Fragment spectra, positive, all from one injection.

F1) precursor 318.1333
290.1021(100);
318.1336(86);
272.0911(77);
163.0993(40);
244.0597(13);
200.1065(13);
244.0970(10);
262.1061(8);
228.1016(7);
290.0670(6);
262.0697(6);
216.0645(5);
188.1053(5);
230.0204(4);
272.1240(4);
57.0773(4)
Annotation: Likely formula C17H19NO5 ([M+H]+, ion C17H20NO5+). (p = 0.84). Retention time: 25 s.
Annotated peaks: 318.1336 precursor; 290.1021 C15H16NO5+ (loss of C2H4); 272.0911 C15H14NO4+ (loss of C2H6O); 244.0970 C14H14NO3+ (loss of C3H6O2); 244.0597 C13H10NO4+ (loss of C4H10O); 228.1016 C14H14NO2+ (loss of C3H6O3); 200.1065 C13H14NO+; 163.0993 C10H13NO+•

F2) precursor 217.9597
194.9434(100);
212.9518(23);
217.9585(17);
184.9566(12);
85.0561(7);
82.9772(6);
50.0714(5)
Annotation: Likely inorganic or metal-containing ion. (p = 0.80). Retention time: 43 s.

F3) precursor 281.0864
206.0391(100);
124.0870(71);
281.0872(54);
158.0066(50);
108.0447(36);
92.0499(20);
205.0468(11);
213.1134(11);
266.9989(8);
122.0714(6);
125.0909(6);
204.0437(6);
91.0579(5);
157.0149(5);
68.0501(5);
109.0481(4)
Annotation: Low-mass fragments fit 124.0870 C6H10N3+, 122.0714 C6H8N3+, 108.0447 C6H6NO+. No formula scored well. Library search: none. Retention time: 100 s.

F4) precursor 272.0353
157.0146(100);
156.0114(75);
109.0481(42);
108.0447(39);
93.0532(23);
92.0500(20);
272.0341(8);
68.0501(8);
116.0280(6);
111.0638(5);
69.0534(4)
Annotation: [M+H]+ of C9H10N4O2S2, probably sulfamethizole, Cc1nnc(NS(=O)(=O)c2ccc(N)cc2)s1. Likely class: Benzene and substituted derivatives. What was isolated is the M+1 isotope of that ion. (p = 0.80). Retention time: 117 s.

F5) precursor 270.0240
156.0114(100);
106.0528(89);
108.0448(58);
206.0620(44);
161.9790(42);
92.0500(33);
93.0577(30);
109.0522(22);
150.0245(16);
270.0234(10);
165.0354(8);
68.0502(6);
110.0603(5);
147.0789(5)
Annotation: Low-mass fragments fit 108.0448 C6H6NO+. No formula scored well. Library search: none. Retention time: 117 s.

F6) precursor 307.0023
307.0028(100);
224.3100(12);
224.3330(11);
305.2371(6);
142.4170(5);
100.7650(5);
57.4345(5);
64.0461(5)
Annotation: The ion is C10H9ClN4NaO2S+. This ion alone may not settle the call. Retention time: 137 s.

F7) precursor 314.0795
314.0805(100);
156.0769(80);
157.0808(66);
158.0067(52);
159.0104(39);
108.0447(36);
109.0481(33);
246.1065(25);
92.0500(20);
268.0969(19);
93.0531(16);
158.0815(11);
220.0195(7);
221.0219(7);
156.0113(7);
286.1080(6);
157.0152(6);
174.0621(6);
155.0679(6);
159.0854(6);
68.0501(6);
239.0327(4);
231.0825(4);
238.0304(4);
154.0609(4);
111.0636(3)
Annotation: Low-mass fragments fit 156.0769 C6H10N3O2+, 108.0447 C6H6NO+, 92.0500 C6H6N+. No formula scored well. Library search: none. Retention time: 194 s.

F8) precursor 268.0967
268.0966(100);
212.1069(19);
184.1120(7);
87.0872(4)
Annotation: The ion is C16H14NO3+. (p = 0.95). Retention time: 209 s.
Annotated peaks: 268.0966 precursor; 212.1069 C14H14NO+ (loss of C2O2); 184.1120 C13H14N+ (loss of C3O3)
Ranked candidates for C16H15NO4 [M+H-H2O]+: Coumarin 343, O=C(O)c1cc2cc3c4c(c2oc1=O)CCCN4CCC3 0.30; other 0.70

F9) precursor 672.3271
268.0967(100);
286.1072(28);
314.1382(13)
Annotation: Formula candidates: C29H56NO12P2+, score 0.25; C34H52NNaO9P+, score 0.16. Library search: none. Retention time: 296 s.

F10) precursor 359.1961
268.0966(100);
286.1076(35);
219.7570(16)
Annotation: Tentative composition C20H27N2O4+. This scan alone may not settle the call. Some main peaks are unassigned, so the spectrum may be mixed. Retention time: 297 s.

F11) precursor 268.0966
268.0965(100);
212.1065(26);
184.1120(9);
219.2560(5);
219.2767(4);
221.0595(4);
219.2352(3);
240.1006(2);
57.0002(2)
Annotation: The ion is C16H14NO3+. (p = 1.00). Retention time: 379 s.
Annotated peaks: 268.0965 precursor; 221.0595 C15H9O2+ (loss of CH5NO); 212.1065 C14H14NO+ (loss of C2O2); 184.1120 C13H14N+ (loss of C3O3)
Ranked candidates: Coumarin 343, O=C(O)c1cc2cc3c4c(c2oc1=O)CCCN4CCC3 as [M+H-H2O]+ 0.30; Cc1cc(=O)oc2c1c(=O)n1c3c(cccc23)CCC1 as [M+H]+ 0.04; other 0.66

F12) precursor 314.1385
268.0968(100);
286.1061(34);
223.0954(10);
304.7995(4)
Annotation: [M+H]+ of C18H19NO4, probably Coumarin 314, CCOC(=O)c1cc2cc3c4c(c2oc1=O)CCCN4CCC3. This scan alone may not settle the call. (p = 0.75). Retention time: 487 s.
Annotated peaks: 268.0968 C16H14NO3+ (loss of C2H6O)
Ranked candidates for C18H19NO4 [M+H]+: Coumarin 314, CCOC(=O)c1cc2cc3c4c(c2oc1=O)CCCN4CCC3 0.75; other 0.25

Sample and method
Mass spectrometer: Q Exactive HF
Run type: pooled QC
Method: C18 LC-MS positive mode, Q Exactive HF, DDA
Title: Botrytis-Bacillus - Interaction
Keywords: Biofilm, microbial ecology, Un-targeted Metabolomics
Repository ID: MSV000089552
